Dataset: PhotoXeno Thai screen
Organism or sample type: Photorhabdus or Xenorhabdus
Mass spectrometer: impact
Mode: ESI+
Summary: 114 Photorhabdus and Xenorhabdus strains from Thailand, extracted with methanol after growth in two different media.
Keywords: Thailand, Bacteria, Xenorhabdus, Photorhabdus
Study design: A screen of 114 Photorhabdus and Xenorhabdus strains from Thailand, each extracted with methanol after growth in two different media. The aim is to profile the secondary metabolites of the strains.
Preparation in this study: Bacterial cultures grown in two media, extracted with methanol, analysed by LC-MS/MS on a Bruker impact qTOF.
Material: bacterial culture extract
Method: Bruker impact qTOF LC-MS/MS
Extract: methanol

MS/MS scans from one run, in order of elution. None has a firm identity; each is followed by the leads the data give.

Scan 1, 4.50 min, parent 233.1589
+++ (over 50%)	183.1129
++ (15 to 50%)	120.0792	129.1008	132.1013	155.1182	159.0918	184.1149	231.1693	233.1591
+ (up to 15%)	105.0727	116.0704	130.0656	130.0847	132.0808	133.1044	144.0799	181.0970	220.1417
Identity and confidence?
Small ions: 116.0704 C5H10NO2+.

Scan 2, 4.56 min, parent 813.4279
+++ (over 50%)	217.1179	312.1913	528.3015	597.3229
++ (15 to 50%)	183.1488 [C10H19N2O+]	211.1438 [C11H19N2O2+]	294.1806	318.1656	529.3051	598.3260	813.4298 [precursor]
+ (up to 15%)	187.0710	199.1078 [C9H15N2O3+]	286.1398	313.1944	383.1921	496.2762	498.2551
Identity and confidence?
C36H61N8O13+; most likely C36H60N8O13 as [M+H]+. No structure assigned.

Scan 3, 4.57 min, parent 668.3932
+++ (over 50%)	211.1439 [C11H19N2O2+]	555.3130	668.3957 [precursor]
++ (15 to 50%)	183.1490 [C10H19N2O+]	248.1239	308.1967	458.2603	556.3159
+ (up to 15%)	98.0587 [C5H8NO+]	126.0541 [C6H8NO2+]	147.0758 [C5H11N2O3+]	195.1129 [C10H15N2O2+]	212.1473	312.1916	409.2444	421.2805	459.2645	522.3281 [C26H44N5O6+]
Identity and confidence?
Tentatively CCC(C)C(N)C(=O)N1CCCC1C(=O)N1CCCC1C(=O)NC(CC(C)C)C(=O)NC(C(=O)NC(CCC(N)=O)C(=O)O)C(C)O or a related isomer (C31H53N7O9, [M+H]+). Likely class: Polypeptides.
Chance of each structure for C31H53N7O9 [M+H]+: CCC(C)C(N)C(=O)N1CCCC1C(=O)N1CCCC1C(=O)NC(CC(C)C)C(=O)NC(C(=O)NC(CCC(N)=O)C(=O)O)C(C)O 0.37; CCC(C)C(N)C(=O)N1CCCC1C(=O)N1CCCC1C(=O)NC(C(=O)NC(C(=O)NC(CCC(N)=O)C(=O)O)C(C)O)C(C)CC (in silico) 0.03; not listed 0.60

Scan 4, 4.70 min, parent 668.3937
+++ (over 50%)	211.1438 [C11H19N2O2+]	555.3129	668.3961 [precursor]
++ (15 to 50%)	183.1490 [C10H19N2O+]	248.1241	308.1967	458.2604	556.3154
+ (up to 15%)	98.0589 [C5H8NO+]	126.0541 [C6H8NO2+]	147.0755 [C5H11N2O3+]	195.1128 [C10H15N2O2+]	212.1470	312.1917	409.2442	421.2807	440.2506 [C20H34N5O6+]	522.3275
Which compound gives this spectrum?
Tentatively CCC(C)C(N)C(=O)N1CCCC1C(=O)N1CCCC1C(=O)NC(CC(C)C)C(=O)NC(C(=O)NC(CCC(N)=O)C(=O)O)C(C)O or a related isomer (C31H53N7O9, [M+H]+). Likely class: Polypeptides.
Chance of each structure for C31H53N7O9 [M+H]+: CCC(C)C(N)C(=O)N1CCCC1C(=O)N1CCCC1C(=O)NC(CC(C)C)C(=O)NC(C(=O)NC(CCC(N)=O)C(=O)O)C(C)O 0.37; CCC(C)C(N)C(=O)N1CCCC1C(=O)N1CCCC1C(=O)NC(C(=O)NC(C(=O)NC(CCC(N)=O)C(=O)O)C(C)O)C(C)CC (in silico) 0.03; not listed 0.60

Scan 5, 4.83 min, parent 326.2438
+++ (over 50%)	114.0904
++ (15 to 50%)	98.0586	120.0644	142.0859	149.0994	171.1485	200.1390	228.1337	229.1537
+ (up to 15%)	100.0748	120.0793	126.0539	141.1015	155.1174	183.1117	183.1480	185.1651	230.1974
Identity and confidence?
Small ions: 120.0644 C4H10NO3+. Ranked ion formulas (unconfirmed): C15H37NO4P+, score 0.10.

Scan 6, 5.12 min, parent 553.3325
+++ (over 50%)	326.2072
++ (15 to 50%)	200.1392 [C9H18N3O2+]	229.1544 [C11H21N2O3+]	327.2104
+ (up to 15%)	228.1342	230.1578	325.1873
Which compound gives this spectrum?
Tentatively CCC(C)C(NC(=O)C(N)CC(N)=O)C(=O)N1CCCC1C(=O)N1CCCC1C(=O)NC(CC(C)C)C(=O)O or a related isomer (C26H44N6O7, [M+H]+). Likely class: Polypeptides. A better scan would help confirm this.
Chance of each structure for C26H44N6O7 [M+H]+: CCC(C)C(NC(=O)C(N)CC(N)=O)C(=O)N1CCCC1C(=O)N1CCCC1C(=O)NC(CC(C)C)C(=O)O 0.30; CCC(C)C(NC(=O)C1CCCN1C(=O)C1CCCN1C(=O)C(NC(=O)C(N)CC(N)=O)C(C)CC)C(=O)O (in silico) 0.09; not listed 0.61

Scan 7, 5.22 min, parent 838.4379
+++ (over 50%)	230.1134	337.2238	365.2180	594.3243	838.4404 [precursor]
++ (15 to 50%)	155.0809 [C7H11N2O2+]	183.1488 [C10H19N2O+]	217.1342 [C13H17N2O+]	245.1281	252.1337 [C12H18N3O3+]	326.2067	338.2271	595.3282	609.3388
+ (up to 15%)	229.1548	366.2209	439.2911	440.2516
Best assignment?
Tentatively CCC(C)C(NC(=O)C1CCCN1C(=O)CNC(=O)C1CCCN1C(=O)C(Cc1ccccc1)NC(=O)C1CCCN1)C(=O)N1CCCC1C(=O)NC(CC(N)=O)C(=O)O or a related isomer (C41H59N9O10, [M+H]+). Likely class: Peptidomimetics.
Chance of each structure for C41H59N9O10 [M+H]+: CCC(C)C(NC(=O)C1CCCN1C(=O)CNC(=O)C1CCCN1C(=O)C(Cc1ccccc1)NC(=O)C1CCCN1)C(=O)N1CCCC1C(=O)NC(CC(N)=O)C(=O)O 0.51; CC(C)CC(NC(=O)C1CCCN1C(=O)CNC(=O)C1CCCN1C(=O)C(Cc1ccccc1)NC(=O)C1CCCN1)C(=O)N1CCCC1C(=O)NC(CC(N)=O)C(=O)O (in silico) 0.05; not listed 0.44

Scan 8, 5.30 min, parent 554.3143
+++ (over 50%)	326.2071
++ (15 to 50%)	229.1543 [C11H21N2O3+]	263.1388	327.2104	360.1916
+ (up to 15%)	126.0541 [C6H8NO2+]	195.1127	200.1391 [C9H18N3O2+]	201.1233	228.1341 [C10H18N3O3+]	230.1577	361.1949
What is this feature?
C26H44N5O8+; most likely C26H43N5O8 as [M+H]+. No structure assigned. Likely class: Polypeptides. A better scan would help confirm this.
Chance of each structure for C26H43N5O8 [M+H]+: CCC(C)C(NC(=O)C1CCCN1C(=O)C1CCCN1C(=O)C(NC(=O)C(N)CC(=O)O)C(C)CC)C(=O)O (in silico) 0.07; CCC(C)C(NC(=O)C(N)CC(=O)O)C(=O)N1CCCC1C(=O)N1CCCC1C(=O)NC(CC(C)C)C(=O)O (in silico) 0.03; not listed 0.90

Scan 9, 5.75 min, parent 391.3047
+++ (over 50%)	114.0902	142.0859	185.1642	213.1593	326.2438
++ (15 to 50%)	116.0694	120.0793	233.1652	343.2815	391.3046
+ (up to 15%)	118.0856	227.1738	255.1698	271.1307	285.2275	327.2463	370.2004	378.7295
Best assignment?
Small ions: 118.0856 C5H12NO2+, 116.0694 C5H10NO2+. Ranked ion formulas (unconfirmed): C22H39N4O2+, score 0.14.

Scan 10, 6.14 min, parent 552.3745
+++ (over 50%)	229.1542 [C11H21N2O3+]
++ (15 to 50%)	183.1490 [C10H19N2O+]	211.1438 [C11H19N2O2+]	552.3735 [precursor]
+ (up to 15%)	98.0589	105.0326	116.0697 [C5H10NO2+]	126.0542	212.1463	213.1251 [C15H17O+]	230.1580	244.1293	324.2274 [C17H30N3O3+]	325.2325	326.2059 [C16H28N3O4+]	342.2388	439.2911
Best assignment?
C28H50N5O6+; most likely C28H49N5O6 as [M+H]+. No structure assigned.
Chance of each structure for C28H49N5O6 [M+H]+: CC(C)CC(N)C(=O)N1CCCC1C(=O)NC(CC(C)C)C(=O)N1CCCC1C(=O)NC(CC(C)C)C(=O)O 0.11; CCC(C)C(N)C(=O)N1CCCC1C(=O)NC(C(=O)N1CCCC1C(=O)NC(C(=O)O)C(C)CC)C(C)CC (in silico) 0.04; not listed 0.85

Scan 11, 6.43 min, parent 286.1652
+++ (over 50%)	97.0634 [C6H9O+]	99.0066 [C4H3O3+]	116.0329 [C4H6NO3+]	135.1162 [C10H15+]
++ (15 to 50%)	95.0834 [C7H11+]	98.0219 [C4H4NO2+]	107.0837 [C8H11+]	109.1001 [C8H13+]	111.0797 [C7H11O+]	132.0796 [C9H10N+]	133.0602	153.1265 [C10H17O+]	178.0856	238.0855
+ (up to 15%)	105.0680 [C8H9+]	111.1161 [C8H15+]	130.0630 [C9H8N+]	154.1299
Best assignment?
Ion formula probably C14H24NO5+. Another ion of the same compound would help confirm this.

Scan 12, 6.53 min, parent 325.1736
+++ (over 50%)	120.0437 [C7H6NO+]	179.1178 [C10H15N2O+]
++ (15 to 50%)	137.0704 [C7H9N2O+]	151.1204	155.0411 [C4H8N2NaO3+]	207.1133 [C11H15N2O2+]	308.1464 [C14H23NNaO5+ (NH3 lost)]	325.1729 [precursor]
+ (up to 15%)	109.0343	116.0691 [C5H10NO2+]	120.0788	121.0467	130.0834	150.0808	151.0840	178.0757	180.1200	192.1503
Annotation?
C14H26N2NaO5+; most likely C14H26N2O5 as [M+Na]+. No structure assigned. Another ion of the same compound would help confirm this.

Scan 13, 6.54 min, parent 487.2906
+++ (over 50%)	215.1387 [C10H19N2O3+]	385.1904	413.1861	459.1922
++ (15 to 50%)	116.0690 [C5H10NO2+]	131.0485 [C9H7O+]	132.0804 [C9H10N+]	188.1430 [C13H18N+]	229.1340 [C14H17N2O+]	245.1652 [C15H21N2O+]	273.1599 [C16H21N2O2+]	374.2077	441.1816	460.1930	470.1590	487.2891 [precursor]
+ (up to 15%)	229.0969 [C13H13N2O2+]	414.1772
Which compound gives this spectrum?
C26H39N4O5+; most likely C26H38N4O5 as [M+H]+. No structure assigned. A better scan would help confirm this.

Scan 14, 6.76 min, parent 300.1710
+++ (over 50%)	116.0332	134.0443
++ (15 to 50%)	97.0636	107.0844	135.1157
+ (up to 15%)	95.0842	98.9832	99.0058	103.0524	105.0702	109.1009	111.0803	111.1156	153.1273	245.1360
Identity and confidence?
Small ions: 111.1156 C8H15+.

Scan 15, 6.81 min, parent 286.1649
+++ (over 50%)	116.0328 [C4H6NO3+]	134.0445 [C4H8NO4+]	153.9952
++ (15 to 50%)	105.0319 [C7H5O+]	107.0836 [C8H11+]	109.0989 [C8H13+]	115.0546 [C9H7+]	117.0688 [C9H9+]	128.0610	129.0671	130.0643 [C9H8N+]	135.1187	144.0447 [C9H6NO+]	144.1023 [C7H14NO2+]	171.0239	172.0061	187.0228	212.1054
Best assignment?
C14H24NO5+; most likely C14H23NO5 as [M+H]+. No structure assigned. A better scan would help confirm this.

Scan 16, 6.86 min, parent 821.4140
+++ (over 50%)	821.4162 [precursor]
++ (15 to 50%)	155.0806 [C7H11N2O2+]	183.1480 [C10H19N2O+]	185.0918 [C8H13N2O3+]	213.0856	252.1339	337.2246	365.2182	429.2134	457.2078	577.2983	793.4225 [C40H57N8O9+ (CO lost)]	794.4243
+ (up to 15%)	195.0766 [C9H11N2O3+]	240.1705	310.1389	338.2256	430.2172
What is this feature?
C41H57N8O10+; most likely C41H56N8O10 as [M+H]+. No structure assigned.

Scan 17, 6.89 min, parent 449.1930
+++ (over 50%)	215.1063 [C14H15O2+]	232.1330 [C14H18NO2+]	449.1928 [precursor]
++ (15 to 50%)	140.0333 [C6H6NO3+]	159.0442 [C10H7O2+]	216.1099	217.0818 [C8H13N2O5+]	233.1178 [C14H17O3+]	250.1442 [C14H20NO3+]	372.1452 [C20H22NO6+ (C2H7NO2 lost)]	390.1544 [C20H24NO7+ (C2H5NO lost)]
+ (up to 15%)	97.0268 [C5H5O2+]	123.0068	149.0588 [C9H9O2+]	172.0603 [C7H10NO4+]	177.0540 [C10H9O3+]	276.1220 [C15H18NO4+]	407.1813 [C20H27N2O7+ (C2H2O lost)]
Which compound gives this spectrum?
Tentatively CC(=O)NC1CC(=O)OC1C(O)C(=O)NC(CC(C)C)C1Cc2cccc(O)c2C(=O)O1 or a related isomer (C22H28N2O8, [M+H]+).
Chance of each structure for C22H28N2O8 [M+H]+: CC(=O)NC1CC(=O)OC1C(O)C(=O)NC(CC(C)C)C1Cc2cccc(O)c2C(=O)O1 0.42; not listed 0.58

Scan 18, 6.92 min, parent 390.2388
+++ (over 50%)	120.0799	132.0801 [C9H10N+]	188.1431 [C13H18N+]
++ (15 to 50%)	233.1653 [C14H21N2O+]	245.1645 [C15H21N2O+]	277.1544
+ (up to 15%)	105.0689 [C8H9+]	119.0716	121.0830	123.0060	130.0646 [C9H8N+]	189.1460	215.1062 [C14H15O2+]	231.1486 [C14H19N2O+]	245.1847 [C12H25N2O3+]	273.1600 [C16H21N2O2+]	278.1569	390.2388 [precursor]
What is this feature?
Ion formula probably C21H32N3O4+.

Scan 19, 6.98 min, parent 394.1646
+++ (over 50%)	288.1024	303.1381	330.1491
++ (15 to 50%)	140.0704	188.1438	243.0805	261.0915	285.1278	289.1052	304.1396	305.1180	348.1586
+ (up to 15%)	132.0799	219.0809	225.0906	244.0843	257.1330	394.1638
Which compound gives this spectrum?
Neutral losses: CH2O2 to 348.1586, CH2O2 + H2O to 330.1491. Ranked ion formulas (unconfirmed): C23H24NO5+, score 0.46; C20H28NO5S+, score 0.40.

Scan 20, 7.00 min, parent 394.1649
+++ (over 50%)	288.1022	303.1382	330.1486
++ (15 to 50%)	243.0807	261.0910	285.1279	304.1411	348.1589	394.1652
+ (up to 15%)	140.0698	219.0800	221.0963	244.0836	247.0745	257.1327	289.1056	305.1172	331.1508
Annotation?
Neutral losses: CH2O2 to 348.1589, CH2O2 + H2O to 330.1486. Ranked ion formulas (unconfirmed): C23H24NO5+, score 0.48.

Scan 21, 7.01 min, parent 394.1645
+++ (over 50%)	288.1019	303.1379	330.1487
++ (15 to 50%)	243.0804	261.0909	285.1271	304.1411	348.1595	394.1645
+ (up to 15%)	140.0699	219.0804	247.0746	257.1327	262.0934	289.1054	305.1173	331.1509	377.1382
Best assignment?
Neutral losses: CH2O2 to 348.1595, CH2O2 + H2O to 330.1487. Ranked ion formulas (unconfirmed): C23H24NO5+, score 0.70; C15H28N3O7S+, score 0.13. Under C23H24NO5+: fragment formulas: 377.1382 C23H21O5+, 348.1595 C22H22NO3+, 330.1487 C22H20NO2+, 305.1173 C20H17O3+, 303.1379 C21H19O2+, 288.1019 C19H14NO2+, 285.1271 C21H17O+, 261.0909 C18H13O2+, 257.1327 C20H17+, 247.0746 C17H11O2+, 243.0804 C18H11O+, 219.0804 C16H11O+, 140.0699 C7H10NO2+.

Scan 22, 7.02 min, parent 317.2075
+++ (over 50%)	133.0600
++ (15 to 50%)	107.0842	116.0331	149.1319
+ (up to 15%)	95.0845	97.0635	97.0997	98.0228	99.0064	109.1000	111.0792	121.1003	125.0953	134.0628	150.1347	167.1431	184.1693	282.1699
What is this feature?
Small ions: 116.0331 C4H6NO3+, 97.0997 C7H13+. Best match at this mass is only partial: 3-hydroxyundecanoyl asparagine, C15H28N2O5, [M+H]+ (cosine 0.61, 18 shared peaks).

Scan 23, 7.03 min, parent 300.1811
+++ (over 50%)	99.0063 [C4H3O3+]	107.0838 [C8H11+]	133.0599	149.1326 [C11H17+]
++ (15 to 50%)	95.0841 [C7H11+]	97.0639 [C6H9O+]	97.0994 [C7H13+]	109.0999 [C8H13+]	111.0798 [C7H11O+]	116.0336 [C4H6NO3+]	121.1003 [C9H13+]	167.1426 [C11H19O+]
+ (up to 15%)	98.0227 [C4H4NO2+]	114.0902 [C6H12NO+]	123.1164 [C9H15+]	131.0484 [C9H7O+]	150.1342	255.1266
Best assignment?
Ion formula probably C15H26NO5+. A better scan would help confirm this.

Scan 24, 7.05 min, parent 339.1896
+++ (over 50%)	155.0421 [C4H8N2NaO3+]	339.1889 [precursor]
++ (15 to 50%)	169.0283	322.1628 [C15H25NNaO5+ (NH3 lost)]
+ (up to 15%)	97.9901	109.0361 [C3H6N2NaO+]	109.9897	127.0171	133.0601	138.0159	145.0267	156.0452	171.0078	187.0378	225.1455	250.1777	293.1534	323.1674
What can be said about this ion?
C15H28N2NaO5+; most likely C15H28N2O5 as [M+Na]+. No structure assigned. A better scan would help confirm this.
Chance of each structure for C15H28N2O5 [M+Na]+: 3-hydroxyundecanoyl asparagine, CCCCCCCCC(O)CC(=O)NC(CC(N)=O)C(=O)O (in silico) 0.10; not listed 0.90

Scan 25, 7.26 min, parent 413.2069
+++ (over 50%)	128.0698 [C6H10NO2+]
++ (15 to 50%)	209.0594 [C14H9O2+]	283.1205 [C20H15N2+]	286.1440 [C17H20NO3+]	352.1913 [C22H26NO3+ (CH3NO2 lost)]
+ (up to 15%)	181.0643 [C13H9O+]	196.0978	246.1110 [C14H16NO3+]	251.1059 [C17H15O2+]	261.1361 [C18H17N2+]	268.0974 [C16H14NO3+]	285.1360 [C20H17N2+]	287.1476	334.1810 [C22H24NO2+ (CH5NO3 lost)]	350.1755 [C22H24NO3+ (CH5NO2 lost)]	353.1939	378.1677 [C23H24NO4+ (H2O + NH3 lost)]	396.1808 [C23H26NO5+ (NH3 lost)]
Identity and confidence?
Ion formula probably C23H29N2O5+.
